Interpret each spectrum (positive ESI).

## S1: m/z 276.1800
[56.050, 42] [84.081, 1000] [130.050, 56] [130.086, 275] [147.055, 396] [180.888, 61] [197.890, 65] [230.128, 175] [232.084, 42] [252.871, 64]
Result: Reads as inorganic or metal-containing ion. A better scan would help confirm this. Confidence 0.78. RT = 2.3 min

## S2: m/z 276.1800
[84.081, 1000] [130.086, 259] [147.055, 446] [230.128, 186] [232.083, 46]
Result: Reads as inorganic or metal-containing ion. A better scan would help confirm this. Confidence 0.78. RT = 2.4 min

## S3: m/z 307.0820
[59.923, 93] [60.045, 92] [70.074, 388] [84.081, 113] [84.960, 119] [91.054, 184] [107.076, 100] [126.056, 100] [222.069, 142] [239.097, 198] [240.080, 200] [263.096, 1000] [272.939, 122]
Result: Low-mass fragments fit 91.054 C7H7+, 84.081 C5H10N+, 60.045 C2H6NO+. Possible markers: 91.054 (benzyl or tropylium). No formula scored well. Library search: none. RT = 2.3 min

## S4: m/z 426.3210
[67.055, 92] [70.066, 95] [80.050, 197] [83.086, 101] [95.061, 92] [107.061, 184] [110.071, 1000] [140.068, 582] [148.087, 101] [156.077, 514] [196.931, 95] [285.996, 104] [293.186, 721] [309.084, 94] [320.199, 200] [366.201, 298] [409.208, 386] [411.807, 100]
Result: [M+NH4]+ of C24H40O5; best candidate, uncertain: cholic acid, CC(CCC(=O)O)C1CCC2C3C(O)CC4CC(O)CCC4(C)C3CC(O)C12C. RT = 2.4 min

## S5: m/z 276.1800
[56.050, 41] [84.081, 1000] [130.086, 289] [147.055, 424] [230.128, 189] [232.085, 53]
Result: Reads as inorganic or metal-containing ion. A better scan would help confirm this. Confidence 0.78. RT = 2.4 min

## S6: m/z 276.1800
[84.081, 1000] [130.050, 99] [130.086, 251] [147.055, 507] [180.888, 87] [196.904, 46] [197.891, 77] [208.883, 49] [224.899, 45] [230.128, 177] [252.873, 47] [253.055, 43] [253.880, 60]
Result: Reads as inorganic or metal-containing ion. A better scan would help confirm this. Confidence 0.78. RT = 2.3 min

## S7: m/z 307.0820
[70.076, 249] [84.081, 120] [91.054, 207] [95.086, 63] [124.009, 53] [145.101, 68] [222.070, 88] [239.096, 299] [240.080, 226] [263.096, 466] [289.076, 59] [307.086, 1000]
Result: Low-mass fragments fit 145.101 C11H13+, 95.086 C7H11+, 84.081 C5H10N+. Possible markers: 84.081 (lysine or pipecolate immonium). No formula scored well. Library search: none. RT = 2.4 min

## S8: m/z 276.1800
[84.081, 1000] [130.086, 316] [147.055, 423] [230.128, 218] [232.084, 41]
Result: Reads as inorganic or metal-containing ion. A better scan would help confirm this. Confidence 0.78. RT = 2.4 min

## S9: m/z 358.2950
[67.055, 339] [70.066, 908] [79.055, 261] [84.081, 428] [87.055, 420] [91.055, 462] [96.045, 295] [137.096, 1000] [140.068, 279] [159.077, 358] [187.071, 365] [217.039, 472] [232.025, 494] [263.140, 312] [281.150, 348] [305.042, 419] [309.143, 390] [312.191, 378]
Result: Ion formula probably C20H40NO4+. A better scan would help confirm this. RT = 2.4 min

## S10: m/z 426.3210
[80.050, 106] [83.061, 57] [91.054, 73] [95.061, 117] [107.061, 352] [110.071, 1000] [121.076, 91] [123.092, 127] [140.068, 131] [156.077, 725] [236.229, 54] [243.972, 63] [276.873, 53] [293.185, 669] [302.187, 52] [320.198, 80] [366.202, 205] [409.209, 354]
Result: Ion formula probably C24H44NO5+. RT = 2.3 min

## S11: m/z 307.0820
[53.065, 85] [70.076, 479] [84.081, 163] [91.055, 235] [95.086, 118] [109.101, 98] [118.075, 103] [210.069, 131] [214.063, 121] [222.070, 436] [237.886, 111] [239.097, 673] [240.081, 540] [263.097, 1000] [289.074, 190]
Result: Low-mass fragments fit 109.101 C8H13+, 95.086 C7H11+, 91.055 C7H7+, 84.081 C5H10N+. Possible markers: 91.055 (benzyl or tropylium), 84.081 (lysine or pipecolate immonium). Formula candidates: C15H16ClN2O3+ (83% of fragment height). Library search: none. RT = 2.4 min

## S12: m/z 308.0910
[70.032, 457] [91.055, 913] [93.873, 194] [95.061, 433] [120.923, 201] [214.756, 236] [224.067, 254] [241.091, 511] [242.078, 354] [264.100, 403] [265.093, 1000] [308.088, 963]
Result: Low-mass fragments fit 95.061 C5H7N2+, 91.055 C7H7+. Possible markers: 91.055 (benzyl or tropylium). No formula scored well. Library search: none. RT = 2.5 min

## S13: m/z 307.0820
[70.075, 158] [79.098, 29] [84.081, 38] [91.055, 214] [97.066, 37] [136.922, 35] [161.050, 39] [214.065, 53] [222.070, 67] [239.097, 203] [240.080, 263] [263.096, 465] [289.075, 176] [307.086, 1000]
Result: Low-mass fragments fit 97.066 C6H9O+, 91.055 C7H7+, 84.081 C5H10N+. Possible markers: 91.055 (benzyl or tropylium). No formula scored well. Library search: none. RT = 2.5 min

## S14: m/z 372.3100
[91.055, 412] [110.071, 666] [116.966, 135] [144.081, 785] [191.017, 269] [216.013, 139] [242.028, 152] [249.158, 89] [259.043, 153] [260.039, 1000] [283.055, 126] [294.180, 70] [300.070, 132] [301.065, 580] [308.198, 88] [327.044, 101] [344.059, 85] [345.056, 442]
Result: Low-mass fragments fit 91.055 C7H7+. Possible markers: 91.055 (benzyl or tropylium). No formula scored well. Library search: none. RT = 2.3 min

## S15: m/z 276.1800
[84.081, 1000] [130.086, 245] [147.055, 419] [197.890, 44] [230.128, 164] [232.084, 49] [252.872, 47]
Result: Reads as inorganic or metal-containing ion. A better scan would help confirm this. Confidence 0.78. RT = 2.4 min

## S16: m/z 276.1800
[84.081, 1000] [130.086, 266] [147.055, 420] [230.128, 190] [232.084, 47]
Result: Reads as inorganic or metal-containing ion. A better scan would help confirm this. Confidence 0.78. RT = 2.4 min

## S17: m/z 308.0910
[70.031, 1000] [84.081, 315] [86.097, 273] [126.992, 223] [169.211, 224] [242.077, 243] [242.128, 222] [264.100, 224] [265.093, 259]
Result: Precursor loses CO2 to 264.100. Low-mass fragments fit 86.097 C5H12N+, 84.081 C5H10N+. Possible markers: 86.097 (leucine or isoleucine immonium), 84.081 (lysine or pipecolate immonium). No formula scored well. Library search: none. RT = 2.4 min

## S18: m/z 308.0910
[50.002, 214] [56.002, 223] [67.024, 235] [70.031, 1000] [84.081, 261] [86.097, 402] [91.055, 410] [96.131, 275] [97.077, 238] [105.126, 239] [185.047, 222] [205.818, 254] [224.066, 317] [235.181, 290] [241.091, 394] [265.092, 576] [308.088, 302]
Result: Low-mass fragments fit 97.077 C5H9N2+, 91.055 C7H7+, 86.097 C5H12N+, 84.081 C5H10N+. Possible markers: 91.055 (benzyl or tropylium), 86.097 (leucine or isoleucine immonium), 84.081 (lysine or pipecolate immonium). No formula scored well. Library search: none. RT = 2.4 min

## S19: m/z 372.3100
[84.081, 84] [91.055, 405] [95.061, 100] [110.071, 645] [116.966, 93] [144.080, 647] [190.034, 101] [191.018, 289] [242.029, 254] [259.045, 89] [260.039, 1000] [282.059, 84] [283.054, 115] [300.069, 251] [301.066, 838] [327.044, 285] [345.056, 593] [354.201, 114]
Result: Low-mass fragments fit 95.061 C5H7N2+, 91.055 C7H7+, 84.081 C5H10N+. Possible markers: 91.055 (benzyl or tropylium). No formula scored well. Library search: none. RT = 2.4 min

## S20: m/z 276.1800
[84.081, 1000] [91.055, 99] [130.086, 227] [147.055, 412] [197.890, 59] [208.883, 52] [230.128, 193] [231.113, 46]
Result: Reads as inorganic or metal-containing ion. A better scan would help confirm this. Confidence 0.78. RT = 2.5 min

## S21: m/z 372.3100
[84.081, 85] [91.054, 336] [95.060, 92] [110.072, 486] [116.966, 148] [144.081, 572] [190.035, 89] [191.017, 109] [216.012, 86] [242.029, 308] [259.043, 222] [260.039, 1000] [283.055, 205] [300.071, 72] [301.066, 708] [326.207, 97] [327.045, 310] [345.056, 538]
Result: Low-mass fragments fit 91.054 C7H7+, 84.081 C5H10N+. Possible markers: 91.054 (benzyl or tropylium). No formula scored well. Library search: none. RT = 2.3 min

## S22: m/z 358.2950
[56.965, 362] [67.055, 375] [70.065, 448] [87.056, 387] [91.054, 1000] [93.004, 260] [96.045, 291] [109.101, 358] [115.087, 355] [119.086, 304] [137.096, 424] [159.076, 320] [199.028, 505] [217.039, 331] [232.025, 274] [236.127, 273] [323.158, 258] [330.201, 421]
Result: Ion formula probably C20H40NO4+. A better scan would help confirm this. RT = 2.4 min

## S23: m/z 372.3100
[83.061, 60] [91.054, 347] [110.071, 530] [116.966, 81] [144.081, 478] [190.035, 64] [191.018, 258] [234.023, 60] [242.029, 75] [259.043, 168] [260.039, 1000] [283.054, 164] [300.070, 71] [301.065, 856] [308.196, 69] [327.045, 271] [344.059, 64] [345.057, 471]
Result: Low-mass fragments fit 91.054 C7H7+, 83.061 C4H7N2+. Possible markers: 91.054 (benzyl or tropylium). No formula scored well. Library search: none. RT = 2.4 min

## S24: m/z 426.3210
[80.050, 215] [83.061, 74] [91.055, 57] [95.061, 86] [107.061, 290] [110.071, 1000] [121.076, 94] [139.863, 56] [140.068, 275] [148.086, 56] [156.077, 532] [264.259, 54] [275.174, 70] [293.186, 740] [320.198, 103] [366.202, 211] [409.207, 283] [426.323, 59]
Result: Ion formula probably C24H44NO5+. RT = 2.3 min

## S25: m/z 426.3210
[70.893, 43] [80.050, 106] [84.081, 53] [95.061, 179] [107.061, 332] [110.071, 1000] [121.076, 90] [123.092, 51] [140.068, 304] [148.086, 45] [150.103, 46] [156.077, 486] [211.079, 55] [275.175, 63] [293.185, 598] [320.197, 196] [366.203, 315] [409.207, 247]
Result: Ion formula probably C24H44NO5+. RT = 2.4 min

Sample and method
Organism: Papio
Mass spectrometer: Q Exactive
Preparation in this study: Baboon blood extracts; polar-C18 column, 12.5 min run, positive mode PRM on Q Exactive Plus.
Material: blood
Method: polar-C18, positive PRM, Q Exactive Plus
Study: Massive UTEP BB Pos PRM 04192019
